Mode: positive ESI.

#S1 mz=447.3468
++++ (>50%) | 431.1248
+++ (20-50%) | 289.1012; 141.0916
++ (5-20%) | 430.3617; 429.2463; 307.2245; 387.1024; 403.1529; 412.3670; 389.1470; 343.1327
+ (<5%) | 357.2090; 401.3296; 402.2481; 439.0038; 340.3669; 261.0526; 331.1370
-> Best ion formula, uncertain: C28H47O4+. Much of the strong signal is not assigned to this ion. Retention time: 123 s.

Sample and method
Sample origin: Homo sapiens
Mass spectrometer: LTQ Orbitrap Velos
Preparation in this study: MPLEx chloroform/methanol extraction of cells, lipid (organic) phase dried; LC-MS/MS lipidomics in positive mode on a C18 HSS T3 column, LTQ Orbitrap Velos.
Study design: Lipidomics of primary human lung fibroblasts infected with recombinant MERS coronavirus (icMERS-CoV) or mock-infected, sampled over a 0 to 48 h time course. The design aims to capture host lipid responses to infection.
Material: primary lung fibroblasts
Method: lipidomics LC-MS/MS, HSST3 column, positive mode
Time: 36 h
Treatment: mock infection (control)
Data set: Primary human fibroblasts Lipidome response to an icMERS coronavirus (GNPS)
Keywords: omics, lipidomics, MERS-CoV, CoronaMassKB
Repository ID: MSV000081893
